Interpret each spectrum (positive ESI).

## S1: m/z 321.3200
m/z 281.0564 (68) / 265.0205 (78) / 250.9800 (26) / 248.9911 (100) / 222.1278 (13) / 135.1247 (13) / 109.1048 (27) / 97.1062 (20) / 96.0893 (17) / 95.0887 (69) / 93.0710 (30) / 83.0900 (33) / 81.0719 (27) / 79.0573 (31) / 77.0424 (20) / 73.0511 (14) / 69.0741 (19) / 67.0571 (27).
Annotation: By mass alone: 93.0710 C7H9+. No confident formula. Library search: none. It comes off at 13.1 min.

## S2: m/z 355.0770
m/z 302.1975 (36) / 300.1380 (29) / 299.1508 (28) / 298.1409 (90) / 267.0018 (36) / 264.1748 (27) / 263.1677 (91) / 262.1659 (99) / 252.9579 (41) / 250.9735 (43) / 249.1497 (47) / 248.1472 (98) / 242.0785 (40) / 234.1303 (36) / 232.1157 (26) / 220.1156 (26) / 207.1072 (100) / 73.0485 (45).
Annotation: Likely inorganic or metal-containing ion. This scan alone may not settle the call. It comes off at 13.1 min.

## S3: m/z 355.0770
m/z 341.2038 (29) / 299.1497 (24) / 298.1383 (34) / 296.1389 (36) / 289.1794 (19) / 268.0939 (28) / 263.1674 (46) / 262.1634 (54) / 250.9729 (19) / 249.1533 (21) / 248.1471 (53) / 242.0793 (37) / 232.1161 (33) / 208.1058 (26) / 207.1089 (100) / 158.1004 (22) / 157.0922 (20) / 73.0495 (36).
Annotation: Likely inorganic or metal-containing ion. This scan alone may not settle the call. It comes off at 12.8 min.

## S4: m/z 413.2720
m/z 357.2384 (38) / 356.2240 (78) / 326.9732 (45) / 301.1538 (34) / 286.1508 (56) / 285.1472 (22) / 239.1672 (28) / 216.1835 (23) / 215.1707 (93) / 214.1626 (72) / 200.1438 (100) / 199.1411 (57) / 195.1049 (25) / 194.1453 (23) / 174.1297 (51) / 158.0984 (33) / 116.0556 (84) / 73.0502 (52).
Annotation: By mass alone: 174.1297 C12H16N+. No confident formula. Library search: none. It comes off at 12.9 min.

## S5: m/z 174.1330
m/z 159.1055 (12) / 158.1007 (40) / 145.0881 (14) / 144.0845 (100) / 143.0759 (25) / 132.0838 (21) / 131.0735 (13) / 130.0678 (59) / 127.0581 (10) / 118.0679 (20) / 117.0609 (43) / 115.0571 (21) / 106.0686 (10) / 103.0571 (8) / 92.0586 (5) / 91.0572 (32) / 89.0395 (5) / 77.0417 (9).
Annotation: Precursor loses C5H8 to 106.0686. No confident formula. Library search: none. It comes off at 12.7 min.

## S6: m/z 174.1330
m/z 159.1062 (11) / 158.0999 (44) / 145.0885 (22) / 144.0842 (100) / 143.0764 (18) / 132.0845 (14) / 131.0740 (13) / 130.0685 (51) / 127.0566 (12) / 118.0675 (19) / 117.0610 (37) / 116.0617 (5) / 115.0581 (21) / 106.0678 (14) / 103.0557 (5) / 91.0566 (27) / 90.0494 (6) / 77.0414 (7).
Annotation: Precursor loses C3H6 to 132.0845, C3H9N to 115.0581. No confident formula. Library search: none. It comes off at 12.9 min.

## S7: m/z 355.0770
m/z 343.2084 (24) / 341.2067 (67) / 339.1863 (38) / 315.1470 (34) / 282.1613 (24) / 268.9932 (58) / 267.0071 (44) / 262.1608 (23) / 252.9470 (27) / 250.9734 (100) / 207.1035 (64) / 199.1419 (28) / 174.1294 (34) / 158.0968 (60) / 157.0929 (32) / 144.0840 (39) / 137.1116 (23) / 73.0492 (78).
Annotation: Likely inorganic or metal-containing ion. This scan alone may not settle the call. It comes off at 13.2 min.

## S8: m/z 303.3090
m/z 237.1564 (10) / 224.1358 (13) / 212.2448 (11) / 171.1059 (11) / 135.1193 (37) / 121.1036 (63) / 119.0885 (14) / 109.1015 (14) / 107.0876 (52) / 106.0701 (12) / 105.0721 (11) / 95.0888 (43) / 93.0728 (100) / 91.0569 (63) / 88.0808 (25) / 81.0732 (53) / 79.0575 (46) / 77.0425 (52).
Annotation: Precursor loses C3H9NO2 to 212.2448. No confident formula. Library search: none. It comes off at 13.0 min.

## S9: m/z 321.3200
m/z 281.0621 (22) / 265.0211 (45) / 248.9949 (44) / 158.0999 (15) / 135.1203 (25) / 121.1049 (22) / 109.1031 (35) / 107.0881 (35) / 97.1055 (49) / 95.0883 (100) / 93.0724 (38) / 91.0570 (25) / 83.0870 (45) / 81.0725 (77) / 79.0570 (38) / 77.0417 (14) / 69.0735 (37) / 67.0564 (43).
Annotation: No confident formula. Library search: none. It comes off at 13.1 min.

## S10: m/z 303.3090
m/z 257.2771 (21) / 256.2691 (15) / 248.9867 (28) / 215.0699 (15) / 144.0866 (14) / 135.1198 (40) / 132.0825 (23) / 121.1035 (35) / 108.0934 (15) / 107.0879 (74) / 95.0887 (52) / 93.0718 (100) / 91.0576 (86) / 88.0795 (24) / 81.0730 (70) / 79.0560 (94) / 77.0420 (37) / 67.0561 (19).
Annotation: No confident formula. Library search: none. It comes off at 13.0 min.

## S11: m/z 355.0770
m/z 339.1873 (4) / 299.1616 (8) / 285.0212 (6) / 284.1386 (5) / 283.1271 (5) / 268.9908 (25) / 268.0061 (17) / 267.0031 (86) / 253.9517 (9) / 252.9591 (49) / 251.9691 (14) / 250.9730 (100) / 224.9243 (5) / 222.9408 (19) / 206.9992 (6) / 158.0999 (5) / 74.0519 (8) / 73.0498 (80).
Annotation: Likely inorganic or metal-containing ion. It comes off at 12.9 min.

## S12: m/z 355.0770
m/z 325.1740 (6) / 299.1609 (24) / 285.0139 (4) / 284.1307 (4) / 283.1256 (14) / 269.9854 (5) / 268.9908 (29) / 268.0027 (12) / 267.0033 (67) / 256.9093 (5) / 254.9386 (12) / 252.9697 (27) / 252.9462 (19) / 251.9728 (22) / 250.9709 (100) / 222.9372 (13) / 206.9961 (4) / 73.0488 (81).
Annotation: Likely inorganic or metal-containing ion. It comes off at 12.9 min.

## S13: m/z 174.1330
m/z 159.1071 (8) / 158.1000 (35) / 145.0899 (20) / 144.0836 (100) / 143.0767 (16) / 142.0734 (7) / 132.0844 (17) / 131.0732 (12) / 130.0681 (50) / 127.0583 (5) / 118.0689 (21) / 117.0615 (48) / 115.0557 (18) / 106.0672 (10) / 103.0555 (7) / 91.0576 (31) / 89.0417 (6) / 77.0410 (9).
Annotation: Precursor loses C3H6 to 132.0844, C4H8 to 118.0689. No confident formula. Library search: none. It comes off at 12.8 min.

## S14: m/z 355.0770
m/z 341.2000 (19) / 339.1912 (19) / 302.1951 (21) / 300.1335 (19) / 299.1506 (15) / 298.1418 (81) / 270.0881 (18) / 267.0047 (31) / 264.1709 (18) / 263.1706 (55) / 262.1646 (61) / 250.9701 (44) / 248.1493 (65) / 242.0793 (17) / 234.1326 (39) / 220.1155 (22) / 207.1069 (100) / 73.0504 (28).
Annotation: Likely inorganic or metal-containing ion. This scan alone may not settle the call. It comes off at 13.1 min.

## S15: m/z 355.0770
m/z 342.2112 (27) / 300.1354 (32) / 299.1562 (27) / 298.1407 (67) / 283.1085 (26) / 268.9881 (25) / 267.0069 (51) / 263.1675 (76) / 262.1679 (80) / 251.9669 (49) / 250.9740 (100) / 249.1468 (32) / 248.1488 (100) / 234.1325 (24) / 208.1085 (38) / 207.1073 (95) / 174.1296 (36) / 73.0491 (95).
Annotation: Likely inorganic or metal-containing ion. This scan alone may not settle the call. It comes off at 13.1 min.

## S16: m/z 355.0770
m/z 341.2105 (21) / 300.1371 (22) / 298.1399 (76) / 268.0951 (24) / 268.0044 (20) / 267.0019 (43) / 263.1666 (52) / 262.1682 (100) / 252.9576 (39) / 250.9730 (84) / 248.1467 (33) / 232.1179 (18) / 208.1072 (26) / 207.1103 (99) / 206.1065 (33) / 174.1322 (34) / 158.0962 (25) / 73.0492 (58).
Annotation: Likely inorganic or metal-containing ion. This scan alone may not settle the call. It comes off at 12.7 min.

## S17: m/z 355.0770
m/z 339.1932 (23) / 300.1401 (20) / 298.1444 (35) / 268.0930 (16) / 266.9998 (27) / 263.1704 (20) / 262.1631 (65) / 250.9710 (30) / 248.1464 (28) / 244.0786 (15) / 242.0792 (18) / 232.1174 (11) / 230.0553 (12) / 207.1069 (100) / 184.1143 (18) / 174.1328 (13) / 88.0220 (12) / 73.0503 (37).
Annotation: Likely inorganic or metal-containing ion. This scan alone may not settle the call. It comes off at 12.8 min.

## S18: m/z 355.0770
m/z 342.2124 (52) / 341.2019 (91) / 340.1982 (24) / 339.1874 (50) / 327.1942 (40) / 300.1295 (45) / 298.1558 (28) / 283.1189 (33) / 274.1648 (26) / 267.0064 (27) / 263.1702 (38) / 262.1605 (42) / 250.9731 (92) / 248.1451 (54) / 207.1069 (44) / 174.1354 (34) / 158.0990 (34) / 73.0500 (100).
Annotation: Likely inorganic or metal-containing ion. This scan alone may not settle the call. It comes off at 13.2 min.

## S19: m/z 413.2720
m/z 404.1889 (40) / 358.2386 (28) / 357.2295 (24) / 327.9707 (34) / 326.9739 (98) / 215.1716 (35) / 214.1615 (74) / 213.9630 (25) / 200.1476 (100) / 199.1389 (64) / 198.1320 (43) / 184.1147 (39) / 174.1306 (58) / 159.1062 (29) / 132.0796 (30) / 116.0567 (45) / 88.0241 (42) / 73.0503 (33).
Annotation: No confident formula. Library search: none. It comes off at 12.9 min.

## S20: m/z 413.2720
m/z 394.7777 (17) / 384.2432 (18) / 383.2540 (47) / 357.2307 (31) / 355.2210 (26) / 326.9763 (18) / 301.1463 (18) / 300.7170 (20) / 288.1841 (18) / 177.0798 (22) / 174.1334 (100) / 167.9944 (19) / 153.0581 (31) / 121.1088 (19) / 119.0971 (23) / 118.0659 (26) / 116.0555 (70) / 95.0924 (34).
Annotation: By mass alone: 118.0659 C8H8N+. No confident formula. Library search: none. It comes off at 12.7 min.

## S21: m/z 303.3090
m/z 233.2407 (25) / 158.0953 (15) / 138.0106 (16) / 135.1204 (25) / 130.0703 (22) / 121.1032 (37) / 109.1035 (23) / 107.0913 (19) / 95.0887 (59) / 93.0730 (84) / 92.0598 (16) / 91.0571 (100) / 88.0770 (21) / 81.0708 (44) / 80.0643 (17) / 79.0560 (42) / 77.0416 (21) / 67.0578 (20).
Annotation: By mass alone: 88.0770 C4H10NO+, 81.0708 C6H9+. No confident formula. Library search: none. It comes off at 13.1 min.

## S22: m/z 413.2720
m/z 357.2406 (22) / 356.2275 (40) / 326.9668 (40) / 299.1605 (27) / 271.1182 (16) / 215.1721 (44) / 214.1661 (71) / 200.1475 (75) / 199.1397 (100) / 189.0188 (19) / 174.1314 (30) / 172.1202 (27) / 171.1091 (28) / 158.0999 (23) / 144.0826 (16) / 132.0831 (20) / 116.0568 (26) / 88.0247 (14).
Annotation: By mass alone: 172.1202 C6H14N5O+, 144.0826 C10H10N+. No confident formula. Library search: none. It comes off at 12.9 min.

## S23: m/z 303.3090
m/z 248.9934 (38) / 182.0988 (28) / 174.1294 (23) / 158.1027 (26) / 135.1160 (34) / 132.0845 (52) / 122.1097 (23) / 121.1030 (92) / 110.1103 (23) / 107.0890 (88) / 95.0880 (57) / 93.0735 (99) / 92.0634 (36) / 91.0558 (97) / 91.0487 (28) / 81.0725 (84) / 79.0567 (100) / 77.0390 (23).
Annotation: By mass alone: 77.0390 C6H5+. No confident formula. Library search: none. It comes off at 13.0 min.

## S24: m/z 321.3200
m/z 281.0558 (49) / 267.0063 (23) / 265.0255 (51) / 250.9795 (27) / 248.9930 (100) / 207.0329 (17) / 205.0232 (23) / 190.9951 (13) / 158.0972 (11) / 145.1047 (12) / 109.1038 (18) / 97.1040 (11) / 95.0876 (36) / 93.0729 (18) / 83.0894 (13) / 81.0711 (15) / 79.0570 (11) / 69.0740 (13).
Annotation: By mass alone: 81.0711 C6H9+. No confident formula. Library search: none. It comes off at 13.1 min.

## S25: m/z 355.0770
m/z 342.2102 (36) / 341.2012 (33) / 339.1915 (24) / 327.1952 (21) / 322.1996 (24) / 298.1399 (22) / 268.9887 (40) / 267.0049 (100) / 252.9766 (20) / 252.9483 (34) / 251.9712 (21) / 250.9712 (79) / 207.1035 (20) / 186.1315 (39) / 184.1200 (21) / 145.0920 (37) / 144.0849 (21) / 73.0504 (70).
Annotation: Likely inorganic or metal-containing ion. This scan alone may not settle the call. It comes off at 13.2 min.

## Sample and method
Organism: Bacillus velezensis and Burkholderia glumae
Acquired on: Xevo G2 Q-Tof
Preparation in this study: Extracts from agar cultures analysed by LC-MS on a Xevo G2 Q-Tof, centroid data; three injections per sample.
Treatment: co-culture with B. glumae
Setting: co-culture zone, pathogen side
Study: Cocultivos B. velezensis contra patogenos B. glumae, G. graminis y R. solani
Tags: coculture
Repository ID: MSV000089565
